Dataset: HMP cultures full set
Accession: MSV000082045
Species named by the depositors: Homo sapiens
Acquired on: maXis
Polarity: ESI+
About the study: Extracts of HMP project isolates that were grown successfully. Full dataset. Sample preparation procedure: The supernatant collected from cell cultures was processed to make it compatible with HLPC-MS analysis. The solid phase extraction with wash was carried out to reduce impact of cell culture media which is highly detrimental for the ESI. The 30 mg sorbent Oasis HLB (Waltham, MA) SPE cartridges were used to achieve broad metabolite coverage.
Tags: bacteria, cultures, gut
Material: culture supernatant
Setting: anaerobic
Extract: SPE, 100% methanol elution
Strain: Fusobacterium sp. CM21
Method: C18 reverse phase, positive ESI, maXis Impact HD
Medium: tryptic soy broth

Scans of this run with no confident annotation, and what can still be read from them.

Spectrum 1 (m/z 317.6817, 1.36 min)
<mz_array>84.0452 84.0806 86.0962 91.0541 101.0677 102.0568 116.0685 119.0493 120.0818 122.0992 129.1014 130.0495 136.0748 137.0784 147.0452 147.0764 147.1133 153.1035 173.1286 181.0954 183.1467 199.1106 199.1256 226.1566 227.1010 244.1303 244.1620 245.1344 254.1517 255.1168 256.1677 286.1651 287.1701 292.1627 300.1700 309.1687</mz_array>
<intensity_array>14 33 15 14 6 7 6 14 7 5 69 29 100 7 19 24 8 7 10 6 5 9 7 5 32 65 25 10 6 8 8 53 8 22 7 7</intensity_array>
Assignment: By mass alone: 91.0541 C7H7+, 86.0962 C5H12N+, 84.0806 C5H10N+, 84.0452 C4H6NO+. Possible markers: 86.0962 (leucine or isoleucine immonium), 84.0806 (lysine or pipecolate immonium).

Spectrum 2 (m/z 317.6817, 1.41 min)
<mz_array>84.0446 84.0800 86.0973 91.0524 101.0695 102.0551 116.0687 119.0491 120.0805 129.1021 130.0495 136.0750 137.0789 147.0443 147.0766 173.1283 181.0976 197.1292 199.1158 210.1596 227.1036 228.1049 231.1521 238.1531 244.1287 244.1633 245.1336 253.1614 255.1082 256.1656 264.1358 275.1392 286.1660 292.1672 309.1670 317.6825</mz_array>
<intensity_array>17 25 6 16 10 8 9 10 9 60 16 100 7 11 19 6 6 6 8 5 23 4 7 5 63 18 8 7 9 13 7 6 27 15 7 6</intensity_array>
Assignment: By mass alone: 102.0551 C4H8NO2+, 101.0695 C4H9N2O+, 86.0973 C5H12N+, 84.0800 C5H10N+, 84.0446 C4H6NO+. Possible markers: 84.0800 (lysine or pipecolate immonium), 84.0446 (glutamate or glutamine fragment).

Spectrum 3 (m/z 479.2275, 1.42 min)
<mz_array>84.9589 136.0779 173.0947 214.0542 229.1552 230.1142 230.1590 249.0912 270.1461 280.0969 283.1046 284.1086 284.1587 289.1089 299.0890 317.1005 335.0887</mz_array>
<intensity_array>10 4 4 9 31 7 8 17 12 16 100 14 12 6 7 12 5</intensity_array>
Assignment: Ion C24H32N4NaO5+, likely [M+Na]+ of C24H32N4O5; structure open. This ion alone may not settle the call.

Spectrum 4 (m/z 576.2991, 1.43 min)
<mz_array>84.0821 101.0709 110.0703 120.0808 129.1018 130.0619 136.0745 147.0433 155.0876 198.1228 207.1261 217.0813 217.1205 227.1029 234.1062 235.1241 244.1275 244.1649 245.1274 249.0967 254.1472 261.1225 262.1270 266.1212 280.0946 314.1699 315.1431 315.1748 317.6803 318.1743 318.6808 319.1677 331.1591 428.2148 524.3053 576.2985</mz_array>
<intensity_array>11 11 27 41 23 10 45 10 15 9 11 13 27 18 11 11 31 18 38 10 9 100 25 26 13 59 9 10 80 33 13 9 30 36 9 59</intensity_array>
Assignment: By mass alone: 120.0808 C8H10N+, 101.0709 C4H9N2O+. Possible markers: 120.0808 (phenylalanine immonium).

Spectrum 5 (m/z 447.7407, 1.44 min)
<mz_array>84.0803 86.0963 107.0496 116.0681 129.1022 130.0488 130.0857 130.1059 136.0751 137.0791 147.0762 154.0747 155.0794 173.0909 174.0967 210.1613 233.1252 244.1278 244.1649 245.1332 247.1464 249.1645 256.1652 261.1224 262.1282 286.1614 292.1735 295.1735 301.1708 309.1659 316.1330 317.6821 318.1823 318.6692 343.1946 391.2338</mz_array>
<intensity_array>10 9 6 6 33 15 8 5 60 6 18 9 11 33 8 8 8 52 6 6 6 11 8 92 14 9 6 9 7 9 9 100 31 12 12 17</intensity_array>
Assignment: By mass alone: 107.0496 C7H7O+, 86.0963 C5H12N+, 84.0803 C5H10N+.

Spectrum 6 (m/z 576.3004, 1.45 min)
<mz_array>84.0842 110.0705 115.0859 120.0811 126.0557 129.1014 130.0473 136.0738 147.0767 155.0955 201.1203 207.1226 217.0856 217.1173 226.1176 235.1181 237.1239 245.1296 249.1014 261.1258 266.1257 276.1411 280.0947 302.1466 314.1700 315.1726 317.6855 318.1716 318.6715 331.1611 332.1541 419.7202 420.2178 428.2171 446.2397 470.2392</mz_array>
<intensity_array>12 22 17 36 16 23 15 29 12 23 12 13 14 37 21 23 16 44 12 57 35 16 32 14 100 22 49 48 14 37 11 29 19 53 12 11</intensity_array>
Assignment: By mass alone: 126.0557 C6H8NO2+, 120.0811 C8H10N+, 115.0859 C5H11N2O+. Possible markers: 120.0811 (phenylalanine immonium).

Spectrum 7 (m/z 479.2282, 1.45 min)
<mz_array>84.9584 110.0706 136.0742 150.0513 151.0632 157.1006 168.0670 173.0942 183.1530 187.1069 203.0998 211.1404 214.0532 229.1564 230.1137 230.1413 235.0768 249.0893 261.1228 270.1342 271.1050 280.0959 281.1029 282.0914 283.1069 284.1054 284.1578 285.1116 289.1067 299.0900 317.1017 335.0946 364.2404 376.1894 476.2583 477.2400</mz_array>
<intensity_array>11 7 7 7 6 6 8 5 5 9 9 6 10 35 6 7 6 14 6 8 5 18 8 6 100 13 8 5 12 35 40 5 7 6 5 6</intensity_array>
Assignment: Tentative composition C24H32N4NaO5+. This ion alone may not settle the call.

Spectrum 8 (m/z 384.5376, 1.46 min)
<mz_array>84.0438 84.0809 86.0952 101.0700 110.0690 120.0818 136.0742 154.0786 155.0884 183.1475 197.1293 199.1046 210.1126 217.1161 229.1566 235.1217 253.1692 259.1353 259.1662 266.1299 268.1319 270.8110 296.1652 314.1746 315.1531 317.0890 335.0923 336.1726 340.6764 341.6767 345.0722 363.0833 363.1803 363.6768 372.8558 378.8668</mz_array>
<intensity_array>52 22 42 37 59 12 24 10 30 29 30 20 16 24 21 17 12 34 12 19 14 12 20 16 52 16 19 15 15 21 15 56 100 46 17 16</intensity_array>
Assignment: By mass alone: 101.0700 C4H9N2O+, 86.0952 C5H12N+, 84.0809 C5H10N+, 84.0438 C4H6NO+. Possible markers: 86.0952 (leucine or isoleucine immonium), 84.0809 (lysine or pipecolate immonium), 84.0438 (glutamate or glutamine fragment).

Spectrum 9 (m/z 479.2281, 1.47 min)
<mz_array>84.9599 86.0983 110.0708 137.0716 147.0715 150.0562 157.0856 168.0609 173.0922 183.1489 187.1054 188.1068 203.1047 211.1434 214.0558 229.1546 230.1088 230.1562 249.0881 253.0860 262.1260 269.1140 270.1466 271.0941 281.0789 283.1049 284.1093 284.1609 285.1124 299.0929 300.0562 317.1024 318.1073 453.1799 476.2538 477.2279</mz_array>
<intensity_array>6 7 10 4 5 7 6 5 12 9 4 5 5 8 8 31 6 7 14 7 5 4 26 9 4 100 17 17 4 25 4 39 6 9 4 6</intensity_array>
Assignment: Tentative composition C24H32N4NaO5+. This ion alone may not settle the call.

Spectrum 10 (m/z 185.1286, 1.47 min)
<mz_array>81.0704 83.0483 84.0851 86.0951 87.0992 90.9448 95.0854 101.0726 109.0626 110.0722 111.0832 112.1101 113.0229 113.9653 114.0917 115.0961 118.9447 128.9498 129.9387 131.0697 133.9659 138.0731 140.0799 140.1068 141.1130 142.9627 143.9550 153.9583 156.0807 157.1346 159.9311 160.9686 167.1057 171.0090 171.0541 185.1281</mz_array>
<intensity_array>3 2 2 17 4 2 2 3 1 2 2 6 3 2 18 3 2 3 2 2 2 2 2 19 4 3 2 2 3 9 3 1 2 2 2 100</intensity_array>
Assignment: Neutral losses: CH3NO to 140.1068. Fragments: 140.1068 C8H14NO+, 114.0917 C6H12NO+. Ion C9H17N2O2+, likely [M+H]+ of C9H16N2O2; structure open.

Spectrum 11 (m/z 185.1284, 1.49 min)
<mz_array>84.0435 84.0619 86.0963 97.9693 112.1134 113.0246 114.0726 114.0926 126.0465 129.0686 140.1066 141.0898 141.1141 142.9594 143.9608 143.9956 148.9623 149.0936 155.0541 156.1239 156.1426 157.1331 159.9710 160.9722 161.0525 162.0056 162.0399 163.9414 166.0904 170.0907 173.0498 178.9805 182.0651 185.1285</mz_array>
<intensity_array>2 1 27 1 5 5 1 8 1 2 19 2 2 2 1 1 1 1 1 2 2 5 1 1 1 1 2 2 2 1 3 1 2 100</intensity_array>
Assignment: Neutral losses: CO to 157.1331, CH3NO to 140.1066. Ion C9H17N2O2+, likely [M+H]+ of C9H16N2O2; structure open.

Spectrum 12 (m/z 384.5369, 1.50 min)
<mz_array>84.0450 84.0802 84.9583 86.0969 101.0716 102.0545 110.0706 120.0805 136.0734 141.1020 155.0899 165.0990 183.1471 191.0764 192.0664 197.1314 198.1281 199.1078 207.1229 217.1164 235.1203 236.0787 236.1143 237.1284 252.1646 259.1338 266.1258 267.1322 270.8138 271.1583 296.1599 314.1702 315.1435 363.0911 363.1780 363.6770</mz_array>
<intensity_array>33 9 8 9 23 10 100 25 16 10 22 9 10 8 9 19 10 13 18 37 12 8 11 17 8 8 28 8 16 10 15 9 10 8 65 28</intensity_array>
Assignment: By mass alone: 120.0805 C8H10N+, 102.0545 C4H8NO2+, 101.0716 C4H9N2O+, 84.0802 C5H10N+, 84.0450 C4H6NO+. Possible markers: 120.0805 (phenylalanine immonium), 84.0450 (glutamate or glutamine fragment).

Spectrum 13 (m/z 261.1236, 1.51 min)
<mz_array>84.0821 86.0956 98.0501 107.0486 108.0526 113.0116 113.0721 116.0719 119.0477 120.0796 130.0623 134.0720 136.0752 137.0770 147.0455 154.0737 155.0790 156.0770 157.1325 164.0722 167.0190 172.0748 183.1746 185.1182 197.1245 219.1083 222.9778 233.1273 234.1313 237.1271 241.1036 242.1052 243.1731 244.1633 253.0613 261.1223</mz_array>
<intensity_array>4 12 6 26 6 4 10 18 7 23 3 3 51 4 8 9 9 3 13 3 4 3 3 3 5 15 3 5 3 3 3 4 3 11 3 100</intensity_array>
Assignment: Neutral losses: CO to 233.1273. Fragments: 233.1273 C13H17N2O2+, 136.0752 C8H10NO+, 120.0796 C8H10N+, 119.0477 C8H7O+, 107.0486 C7H7O+, 86.0956 C5H12N+. Likely cyclo(tyrosyl-prolyl), O=C1NC(Cc2ccc(O)cc2)C(=O)N2CCCC12 or a close isomer (C14H16N2O3, [M+H]+).
Possible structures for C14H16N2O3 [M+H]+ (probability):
0.83 cyclo(tyrosyl-prolyl), O=C1NC(Cc2ccc(O)cc2)C(=O)N2CCCC12
0.07 O=C1NC2CCCN(C2=O)C1Cc1ccc(O)cc1
0.10 not listed

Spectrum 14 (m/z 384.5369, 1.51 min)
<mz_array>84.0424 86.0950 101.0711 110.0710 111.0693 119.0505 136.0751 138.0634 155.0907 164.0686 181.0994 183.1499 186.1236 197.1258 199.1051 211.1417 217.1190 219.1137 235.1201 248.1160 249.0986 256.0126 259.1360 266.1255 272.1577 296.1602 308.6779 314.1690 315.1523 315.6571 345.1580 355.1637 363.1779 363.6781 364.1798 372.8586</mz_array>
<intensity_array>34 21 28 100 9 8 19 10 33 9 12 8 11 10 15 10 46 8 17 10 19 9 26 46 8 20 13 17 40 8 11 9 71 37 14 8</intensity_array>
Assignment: By mass alone: 101.0711 C4H9N2O+, 86.0950 C5H12N+. Possible markers: 86.0950 (leucine or isoleucine immonium).

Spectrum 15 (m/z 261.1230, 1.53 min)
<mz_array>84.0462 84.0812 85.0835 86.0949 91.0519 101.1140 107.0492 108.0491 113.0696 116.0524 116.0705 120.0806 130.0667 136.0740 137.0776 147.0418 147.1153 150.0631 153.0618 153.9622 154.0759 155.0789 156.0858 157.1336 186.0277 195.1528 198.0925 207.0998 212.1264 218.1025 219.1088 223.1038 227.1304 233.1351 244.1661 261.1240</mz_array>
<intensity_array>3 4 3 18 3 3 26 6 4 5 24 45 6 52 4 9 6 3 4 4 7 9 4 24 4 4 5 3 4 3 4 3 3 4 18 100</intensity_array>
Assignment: Composition C14H17N2O3+; not identified further. This scan alone may not settle the call.

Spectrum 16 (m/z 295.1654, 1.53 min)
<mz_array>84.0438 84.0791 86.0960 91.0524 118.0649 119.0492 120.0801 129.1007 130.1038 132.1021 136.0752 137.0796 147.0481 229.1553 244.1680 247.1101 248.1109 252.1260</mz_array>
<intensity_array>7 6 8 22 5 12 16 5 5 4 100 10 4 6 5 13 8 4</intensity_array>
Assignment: Likely H-Tyr-Leu-OH, CC(C)CC(NC(=O)C(N)Cc1ccc(O)cc1)C(=O)O or a close isomer (C15H22N2O4, [M+H]+).
